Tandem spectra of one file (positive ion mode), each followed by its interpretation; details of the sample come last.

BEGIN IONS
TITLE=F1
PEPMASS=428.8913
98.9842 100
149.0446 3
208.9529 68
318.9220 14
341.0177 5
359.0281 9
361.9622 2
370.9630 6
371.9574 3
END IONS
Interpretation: Composition C9H16Cl6O4P+; not identified further. Eluted at 15.7 min.

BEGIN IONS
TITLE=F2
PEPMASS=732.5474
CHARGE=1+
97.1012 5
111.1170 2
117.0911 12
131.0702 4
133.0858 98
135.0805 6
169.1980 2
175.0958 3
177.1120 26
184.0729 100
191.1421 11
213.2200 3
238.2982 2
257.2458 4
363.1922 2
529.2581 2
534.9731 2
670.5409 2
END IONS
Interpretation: By mass alone: 135.0805 C9H11O+, 117.0911 C6H13O2+. Eluted at 15.7 min.

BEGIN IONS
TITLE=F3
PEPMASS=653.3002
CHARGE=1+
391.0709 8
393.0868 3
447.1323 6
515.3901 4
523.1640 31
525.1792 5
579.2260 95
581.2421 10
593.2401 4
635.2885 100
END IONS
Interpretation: Candidate ion formulas, none certain: C29H49O16+ (score 0.89, explains 89%). The first would be C29H48O16 as [M+H]+. Assuming C29H49O16+: fragments: 635.2885 C29H47O15+, 581.2421 C25H41O15+, 579.2260 C25H39O15+, 525.1792 C21H33O15+, 523.1640 C21H31O15+, 447.1323 C15H27O15+, 391.0709 C11H19O15+. Neutral losses: H2O to 635.2885. Eluted at 15.8 min.

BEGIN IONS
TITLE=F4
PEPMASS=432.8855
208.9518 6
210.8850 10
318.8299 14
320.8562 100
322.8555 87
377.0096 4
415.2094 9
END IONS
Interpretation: Reads as inorganic or metal-containing ion. Estimated probability 0.80. Eluted at 15.9 min.

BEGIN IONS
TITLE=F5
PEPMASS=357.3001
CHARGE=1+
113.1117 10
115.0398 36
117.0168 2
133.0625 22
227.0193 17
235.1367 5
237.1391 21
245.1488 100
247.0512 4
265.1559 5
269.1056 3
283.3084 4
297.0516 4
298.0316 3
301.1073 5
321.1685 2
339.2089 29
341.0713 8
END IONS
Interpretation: Tentative composition C21H41O4+. A better scan would help confirm this. Much of the strong signal is not assigned to this ion. Eluted at 16.0 min.

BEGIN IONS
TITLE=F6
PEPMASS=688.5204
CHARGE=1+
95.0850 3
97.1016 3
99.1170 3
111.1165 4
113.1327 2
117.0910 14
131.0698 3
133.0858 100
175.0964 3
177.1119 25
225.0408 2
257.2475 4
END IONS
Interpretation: Tentatively CCCCCCCCCCCCOCCOCCOCCOCCOCCOCCOCCOCCOCCOCCOCCO or a related isomer (C34H70O12, [M+NH4]+). Estimated probability 0.68. Eluted at 16.1 min.
Chance of each structure for C34H70O12 [M+NH4]+: 0.68 CCCCCCCCCCCCOCCOCCOCCOCCOCCOCCOCCOCCOCCOCCOCCO; 0.32 not listed
Fragment ions: 111.1165 = C8H15+; 117.0910 = C6H13O2+; 133.0858 = C6H13O3+; 177.1119 = C8H17O4+; 257.2475 = C16H33O2+

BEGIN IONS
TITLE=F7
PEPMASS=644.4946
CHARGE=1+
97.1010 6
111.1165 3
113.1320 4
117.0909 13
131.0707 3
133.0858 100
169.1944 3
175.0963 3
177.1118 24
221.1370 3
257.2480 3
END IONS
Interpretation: Tentatively CCCCCCCCCCCCOCCOCCOCCOCCOCCOCCOCCOCCOCCOCCO or a related isomer (C32H66O11, [M+NH4]+). Class: Organooxygen compounds. Estimated probability 0.70. Eluted at 16.2 min.
Chance of each structure for C32H66O11 [M+NH4]+: 0.70 CCCCCCCCCCCCOCCOCCOCCOCCOCCOCCOCCOCCOCCOCCO; 0.30 not listed
Fragment ions: 97.1010 = C7H13+; 117.0909 = C6H13O2+; 133.0858 = C6H13O3+; 177.1118 = C8H17O4+

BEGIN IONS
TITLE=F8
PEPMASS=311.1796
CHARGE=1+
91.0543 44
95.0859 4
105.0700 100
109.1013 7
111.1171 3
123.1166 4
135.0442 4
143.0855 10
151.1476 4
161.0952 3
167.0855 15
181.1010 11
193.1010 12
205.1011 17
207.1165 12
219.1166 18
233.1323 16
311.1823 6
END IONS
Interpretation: Candidate ion formulas, none certain: C24H23+ (score 0.76, explains 92%); C16H27N2O2S+ (score 0.23, explains 100%). Assuming C24H23+: peaks explained: 233.1323 C18H17+, 219.1166 C17H15+, 207.1165 C16H15+, 205.1011 C16H13+, 193.1010 C15H13+, 181.1010 C14H13+, 167.0855 C13H11+, 143.0855 C11H11+, 109.1013 C8H13+, 105.0700 C8H9+, 91.0543 C7H7+. Neutral losses: C6H6 to 233.1323. Eluted at 16.3 min.

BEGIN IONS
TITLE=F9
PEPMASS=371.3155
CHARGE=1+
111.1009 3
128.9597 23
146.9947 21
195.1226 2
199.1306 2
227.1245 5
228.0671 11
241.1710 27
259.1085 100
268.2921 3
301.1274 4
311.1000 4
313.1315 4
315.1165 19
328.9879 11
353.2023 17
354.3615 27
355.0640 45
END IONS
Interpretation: Composition C22H43O4+; not identified further. A better scan would help confirm this. Much of the strong signal is not assigned to this ion. Eluted at 16.4 min.

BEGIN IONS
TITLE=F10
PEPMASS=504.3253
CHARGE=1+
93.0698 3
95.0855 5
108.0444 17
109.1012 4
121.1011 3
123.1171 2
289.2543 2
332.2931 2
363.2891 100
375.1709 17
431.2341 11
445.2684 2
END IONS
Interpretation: Tentative composition C29H47NO4P+. A better scan would help confirm this. Eluted at 16.5 min.

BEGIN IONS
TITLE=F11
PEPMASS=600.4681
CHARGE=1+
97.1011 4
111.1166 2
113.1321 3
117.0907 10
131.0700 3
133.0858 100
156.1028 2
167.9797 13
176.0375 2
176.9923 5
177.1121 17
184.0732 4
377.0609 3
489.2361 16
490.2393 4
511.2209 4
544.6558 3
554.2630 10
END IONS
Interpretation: Likely Polidocanol, CCCCCCCCCCCCOCCOCCOCCOCCOCCOCCOCCOCCOCCO or a close isomer (C30H62O10, [M+NH4]+). Estimated probability 0.75. Eluted at 16.5 min.
Chance of each structure for C30H62O10 [M+NH4]+: 0.75 Polidocanol, CCCCCCCCCCCCOCCOCCOCCOCCOCCOCCOCCOCCOCCO; 0.25 not listed
Fragment ions: 117.0907 = C6H13O2+; 133.0858 = C6H13O3+; 177.1121 = C8H17O4+

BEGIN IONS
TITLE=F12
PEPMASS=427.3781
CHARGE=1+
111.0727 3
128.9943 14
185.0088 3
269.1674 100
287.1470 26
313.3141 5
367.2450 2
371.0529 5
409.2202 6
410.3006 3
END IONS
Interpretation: Composition C26H51O4+; not identified further. A better scan would help confirm this. Much of the strong signal is not assigned to this ion. Eluted at 16.5 min.

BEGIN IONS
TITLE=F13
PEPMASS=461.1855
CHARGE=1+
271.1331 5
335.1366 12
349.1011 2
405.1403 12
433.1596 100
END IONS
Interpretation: Tentative composition C21H35O7P2+. Another ion of the same compound would help confirm this. Much of the strong signal is not assigned to this ion. Eluted at 16.6 min.

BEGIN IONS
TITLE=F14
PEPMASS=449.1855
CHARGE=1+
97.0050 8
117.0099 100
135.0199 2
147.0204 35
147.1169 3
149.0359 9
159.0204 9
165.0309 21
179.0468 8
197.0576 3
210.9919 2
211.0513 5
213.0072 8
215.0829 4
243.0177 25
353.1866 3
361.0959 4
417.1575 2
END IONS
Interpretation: Tentative composition C20H35O7P2+. Estimated probability 0.58. Eluted at 16.7 min.
Fragment ions: 97.0050 = CH6O3P+; 147.0204 = C5H8O3P+; 149.0359 = C5H10O3P+; 159.0204 = C6H8O3P+; 165.0309 = C5H10O4P+; 179.0468 = C6H12O4P+; 211.0513 = C10H12O3P+; 213.0072 = C5H11O5P2+; 215.0829 = C10H16O3P+; 243.0177 = C6H13O6P2+

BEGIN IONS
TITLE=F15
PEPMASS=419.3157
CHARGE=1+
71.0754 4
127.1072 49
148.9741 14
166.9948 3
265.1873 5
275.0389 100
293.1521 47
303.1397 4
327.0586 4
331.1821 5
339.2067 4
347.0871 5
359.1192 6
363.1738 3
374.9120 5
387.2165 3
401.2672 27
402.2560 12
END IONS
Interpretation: Composition C26H43O4+; not identified further. A better scan would help confirm this. Much of the strong signal is not assigned to this ion. Eluted at 16.7 min.

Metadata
Organism: Homo sapiens
Instrument: LTQ Orbitrap Velos
Strain: Calu-3
Treatment: mock infection
Method: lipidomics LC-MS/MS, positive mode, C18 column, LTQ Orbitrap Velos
Time: 7 h
Extract: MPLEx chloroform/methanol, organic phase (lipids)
Material: cultured lung cells, lipid extract
Study: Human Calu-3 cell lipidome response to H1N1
Keywords: omics, lipidomics, H7N9
